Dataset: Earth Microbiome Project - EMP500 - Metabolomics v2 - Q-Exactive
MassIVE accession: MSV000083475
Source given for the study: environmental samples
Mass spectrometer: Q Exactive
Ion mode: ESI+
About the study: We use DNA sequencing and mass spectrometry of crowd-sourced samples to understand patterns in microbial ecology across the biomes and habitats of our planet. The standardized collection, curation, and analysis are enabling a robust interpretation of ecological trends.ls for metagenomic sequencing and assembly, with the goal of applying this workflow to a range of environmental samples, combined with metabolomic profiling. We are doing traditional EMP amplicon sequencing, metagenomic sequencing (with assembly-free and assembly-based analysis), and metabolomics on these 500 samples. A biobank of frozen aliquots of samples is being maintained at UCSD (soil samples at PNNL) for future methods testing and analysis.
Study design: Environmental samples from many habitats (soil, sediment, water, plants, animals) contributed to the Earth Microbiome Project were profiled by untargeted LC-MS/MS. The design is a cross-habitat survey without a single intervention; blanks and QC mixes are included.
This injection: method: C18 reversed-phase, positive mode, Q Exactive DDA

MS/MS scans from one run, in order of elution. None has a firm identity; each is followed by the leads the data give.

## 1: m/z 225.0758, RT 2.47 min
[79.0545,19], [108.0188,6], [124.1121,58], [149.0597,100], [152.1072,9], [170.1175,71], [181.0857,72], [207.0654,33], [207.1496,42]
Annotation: Ion formula probably C11H13O5+.
Fragment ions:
- 79.0545 C6H7+
- 149.0597 C9H9O2+
- 181.0857 C10H13O3+
- 207.0654 C11H11O4+
Possible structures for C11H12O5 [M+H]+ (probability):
- 4-(7-hydroxy-1,3-benzodioxol-5-yl)butanoic acid, O=C(O)CCCc1cc(O)c2c(c1)OCO2 10%
- none of these 90%

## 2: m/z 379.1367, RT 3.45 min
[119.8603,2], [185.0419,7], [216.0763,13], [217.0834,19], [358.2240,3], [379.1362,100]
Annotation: C17H24NaO8+; most likely C17H24O8 as [M+Na]+. No structure assigned. This scan alone may not settle the call.
Fragment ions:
- 185.0419 C6H10NaO5+
- 216.0763 C11H13NaO3+•
- 217.0834 C11H14NaO3+
- 379.1362 precursor
Possible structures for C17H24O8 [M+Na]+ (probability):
- Acantrifoside E, CC=Cc1cc(OC)c(OC2OC(CO)C(O)C(O)C2O)c(OC)c1 27%
- 4-allyl-2,6-dimethoxyphenyl glucoside, C=CCc1cc(OC)c(OC2OC(CO)C(O)C(O)C2O)c(OC)c1 12%
- COCC=Cc1ccc(OC2OC(CO)C(O)C(O)C2O)c(OC)c1 3%
- none of these 58%

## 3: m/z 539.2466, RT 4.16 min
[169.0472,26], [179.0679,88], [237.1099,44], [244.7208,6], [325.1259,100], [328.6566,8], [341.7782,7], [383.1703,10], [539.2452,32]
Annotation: Formula candidates: C25H40NaO11+ (81% of fragment height). If right, neutral C25H40O11, [M+Na]+. If C25H40NaO11+: peaks explained: 383.1703 C19H27O8+, 325.1259 C14H22NaO7+, 237.1099 C11H18NaO4+, 179.0679 C8H12NaO3+, 169.0472 C6H10NaO4+. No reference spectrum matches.

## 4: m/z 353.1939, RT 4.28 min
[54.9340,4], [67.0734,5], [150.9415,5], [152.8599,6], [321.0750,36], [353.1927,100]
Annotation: Ion formula probably C17H30NaO6+. This ion alone may not settle the call.

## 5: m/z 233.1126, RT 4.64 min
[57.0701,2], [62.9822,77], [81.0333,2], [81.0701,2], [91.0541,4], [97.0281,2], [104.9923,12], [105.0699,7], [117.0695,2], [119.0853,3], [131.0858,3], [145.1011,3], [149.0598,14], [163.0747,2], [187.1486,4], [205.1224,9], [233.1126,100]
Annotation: Fragments with one fitting formula: 105.0699 C8H9+. No confident formula. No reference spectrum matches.

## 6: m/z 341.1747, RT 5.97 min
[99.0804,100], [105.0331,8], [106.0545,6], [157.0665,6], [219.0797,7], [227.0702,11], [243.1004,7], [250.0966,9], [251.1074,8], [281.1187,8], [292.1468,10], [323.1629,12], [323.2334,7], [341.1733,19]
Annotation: C21H25O4+; most likely C21H24O4 as [M+H]+. No structure assigned.
Fragment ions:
- 99.0804 C6H11O+
- 105.0331 C7H5O+
- 227.0702 C14H11O3+
- 251.1074 C17H15O2+
- 292.1468 C20H20O2+•
- 341.1733 precursor
Possible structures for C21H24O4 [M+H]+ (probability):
- 5-Deoxymyricanone, COc1cc2cc(c1OC)-c1cc(ccc1O)CCC(=O)CCCC2 33%
- none of these 67%

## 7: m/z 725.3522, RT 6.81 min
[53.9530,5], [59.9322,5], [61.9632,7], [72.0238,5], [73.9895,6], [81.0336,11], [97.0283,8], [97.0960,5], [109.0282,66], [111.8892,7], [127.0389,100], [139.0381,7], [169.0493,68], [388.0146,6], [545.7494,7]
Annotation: Fragments with one fitting formula: 127.0389 C6H7O3+, 109.0282 C6H5O2+, 97.0283 C5H5O2+, 81.0336 C5H5O+. Formula candidates: C40H53O12+ (57% of fragment height). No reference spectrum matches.
